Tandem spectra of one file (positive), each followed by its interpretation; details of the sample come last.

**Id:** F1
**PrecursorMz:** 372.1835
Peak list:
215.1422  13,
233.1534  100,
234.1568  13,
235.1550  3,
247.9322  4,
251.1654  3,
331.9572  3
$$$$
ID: Ranked ion formulas (unconfirmed): C18H30NO5S+ 0.26. Retention time: 3.6 min.

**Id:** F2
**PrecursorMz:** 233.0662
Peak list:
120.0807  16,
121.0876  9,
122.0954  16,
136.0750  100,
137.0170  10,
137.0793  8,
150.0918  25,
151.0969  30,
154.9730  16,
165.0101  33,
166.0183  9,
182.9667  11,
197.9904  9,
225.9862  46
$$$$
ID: Low-mass fragments fit 122.0954 C8H12N+. Retention time: 2.9 min.

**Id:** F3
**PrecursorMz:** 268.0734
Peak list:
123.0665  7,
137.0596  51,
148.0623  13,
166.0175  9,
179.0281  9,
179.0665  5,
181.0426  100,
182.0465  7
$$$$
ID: Tentatively COc1ccc2nc(SCC(N)C(=O)O)[nH]c2c1 (C11H13N3O3S, [M+H]+). Retention time: 0.9 min.
Peaks:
181.0426 C8H9N2OS+ (C3H5NO2 lost)
148.0623 C8H8N2O+•
137.0596 C8H9O2+
Ranked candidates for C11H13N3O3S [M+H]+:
COc1ccc2nc(SCC(N)C(=O)O)[nH]c2c1: 65%
other: 35%

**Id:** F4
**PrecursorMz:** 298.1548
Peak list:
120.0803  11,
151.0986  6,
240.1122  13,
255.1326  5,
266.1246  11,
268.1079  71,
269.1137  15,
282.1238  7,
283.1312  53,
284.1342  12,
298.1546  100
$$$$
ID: Tentatively COc1ccc2nc(Cc3ncc(C)c(OC)c3C)[nH]c2c1 (C17H19N3O2, [M+H]+). Retention time: 3.4 min.
Peaks:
298.1546 C17H20N3O2+ (precursor)
283.1312 C16H17N3O2+•
282.1238 C16H16N3O2+ (CH4 lost)
268.1079 C15H14N3O2+ (C2H6 lost)
240.1122 C14H14N3O+ (C3H6O lost)
120.0803 C8H10N+
Ranked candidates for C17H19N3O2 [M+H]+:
COc1ccc2nc(Cc3ncc(C)c(OC)c3C)[nH]c2c1: 52%
C=C1C(C)=C(OC)C(C)=CN1c1nc2ccc(OC)cc2[nH]1: 16%
COc1ccc2c(c1)=NC(C)(c1ncc(C)c(OC)c1C)N=2: 4%
other: 28%

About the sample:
Sample origin: Homo sapiens
Mass spectrometer: impact
Study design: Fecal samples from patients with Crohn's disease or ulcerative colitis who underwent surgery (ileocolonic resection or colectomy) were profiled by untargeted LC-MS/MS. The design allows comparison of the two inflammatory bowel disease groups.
Sample: material: feces; treatment: surgery (ileocolonic resection or colectomy); clinical group: Crohn's disease
Dataset: SEED Grants - IBD Fecal
